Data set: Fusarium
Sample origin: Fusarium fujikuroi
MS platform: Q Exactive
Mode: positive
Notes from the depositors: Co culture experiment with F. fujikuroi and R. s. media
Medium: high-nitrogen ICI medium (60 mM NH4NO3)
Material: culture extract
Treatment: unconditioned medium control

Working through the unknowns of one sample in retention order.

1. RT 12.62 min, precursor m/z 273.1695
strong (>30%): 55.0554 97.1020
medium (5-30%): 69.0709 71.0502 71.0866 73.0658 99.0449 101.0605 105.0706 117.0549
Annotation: Best ion formula, uncertain: C14H25O5+. Confidence 0.65.

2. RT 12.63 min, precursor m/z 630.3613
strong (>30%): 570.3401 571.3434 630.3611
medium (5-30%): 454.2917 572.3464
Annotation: Best ion formula, uncertain: C33H53NNaO9+. Confidence 0.53.

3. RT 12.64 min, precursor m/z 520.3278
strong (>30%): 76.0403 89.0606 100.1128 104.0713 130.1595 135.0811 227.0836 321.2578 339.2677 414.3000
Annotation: Fragment formulas: 414.3000 C26H40NO3+, 339.2677 C24H35O+, 321.2578 C24H33+, 76.0403 C2H6NO2+. C29H46NO7+; most likely C29H45NO7 as [M+H]+. No structure assigned. Confidence 0.89.

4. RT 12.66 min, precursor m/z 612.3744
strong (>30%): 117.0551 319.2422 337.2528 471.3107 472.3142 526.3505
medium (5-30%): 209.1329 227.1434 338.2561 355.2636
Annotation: Small ions: 117.0551 C5H9O3+.

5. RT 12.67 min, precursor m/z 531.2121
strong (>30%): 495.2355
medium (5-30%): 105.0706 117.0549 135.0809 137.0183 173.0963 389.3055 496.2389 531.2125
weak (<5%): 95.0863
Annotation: Precursor loses HCl to 495.2355. Small ions: 135.0809 C9H11O+, 117.0549 C5H9O3+, 105.0706 C8H9+.

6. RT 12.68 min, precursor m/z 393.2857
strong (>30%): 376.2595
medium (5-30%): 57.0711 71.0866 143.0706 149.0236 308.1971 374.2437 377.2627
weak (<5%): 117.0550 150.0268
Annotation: Best ion formula, uncertain: C21H37N4O3+. Confidence 0.64.
Chance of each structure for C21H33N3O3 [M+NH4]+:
- CC(C)(C)C(=O)Nc1cc(NC(=O)C(C)(C)C)cc(NC(=O)C(C)(C)C)c1: 0.25
- not listed: 0.75

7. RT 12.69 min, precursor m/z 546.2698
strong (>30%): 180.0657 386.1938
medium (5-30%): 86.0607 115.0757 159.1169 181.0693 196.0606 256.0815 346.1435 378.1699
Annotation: C29H40NO9+; most likely C29H39NO9 as [M+H]+. No structure assigned. Confidence 0.78.

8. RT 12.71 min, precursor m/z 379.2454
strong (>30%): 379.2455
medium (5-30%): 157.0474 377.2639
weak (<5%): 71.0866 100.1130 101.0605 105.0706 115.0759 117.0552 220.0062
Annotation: C20H36NaO5+; most likely C20H36O5 as [M+Na]+. No structure assigned. This ion alone may not settle the call. Confidence 0.74.

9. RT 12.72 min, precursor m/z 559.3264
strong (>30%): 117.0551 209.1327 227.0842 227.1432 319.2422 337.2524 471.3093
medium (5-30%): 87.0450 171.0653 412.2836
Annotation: Small ions: 117.0551 C5H9O3+, 87.0450 C4H7O2+.

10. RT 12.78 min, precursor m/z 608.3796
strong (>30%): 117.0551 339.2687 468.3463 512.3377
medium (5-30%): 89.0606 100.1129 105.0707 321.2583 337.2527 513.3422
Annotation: C33H54NO9+; most likely C33H53NO9 as [M+H]+. No structure assigned. Confidence 0.83.

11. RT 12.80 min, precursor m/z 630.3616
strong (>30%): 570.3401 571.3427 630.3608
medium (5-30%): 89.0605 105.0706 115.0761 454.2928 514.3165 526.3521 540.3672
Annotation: Main product ions: 570.3401 C31H49NNaO7+, 454.2928 C26H41NNaO4+, 115.0761 C6H11O2+, 105.0706 C8H9+. Best ion formula, uncertain: C33H53NNaO9+. Confidence 0.53.

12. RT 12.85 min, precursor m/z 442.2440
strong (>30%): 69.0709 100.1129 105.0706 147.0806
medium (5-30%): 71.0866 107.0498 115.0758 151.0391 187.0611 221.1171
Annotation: Fragments: 221.1171 C13H17O3+, 151.0391 C8H7O3+, 147.0806 C10H11O+, 107.0498 C7H7O+, 105.0706 C8H9+, 69.0709 C5H9+. Best ion formula, uncertain: C22H36NO8+. Confidence 0.68.

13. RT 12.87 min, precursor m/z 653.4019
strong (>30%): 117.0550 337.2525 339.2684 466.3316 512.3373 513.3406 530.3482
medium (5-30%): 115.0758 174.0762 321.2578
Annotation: Candidate ion formulas, none certain: C34H57N2O10+ 0.09. Small ions: 117.0550 C5H9O3+, 115.0758 C6H11O2+.

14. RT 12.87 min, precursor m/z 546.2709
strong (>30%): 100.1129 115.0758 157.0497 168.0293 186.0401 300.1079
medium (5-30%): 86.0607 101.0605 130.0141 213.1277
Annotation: C29H40NO9+; most likely C29H39NO9 as [M+H]+. No structure assigned. A better scan would help confirm this. Confidence 0.70.

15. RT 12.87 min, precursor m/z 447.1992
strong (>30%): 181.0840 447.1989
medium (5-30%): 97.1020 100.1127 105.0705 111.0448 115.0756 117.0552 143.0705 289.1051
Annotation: Small ions: 117.0552 C5H9O3+, 105.0705 C8H9+, 97.1020 C7H13+.
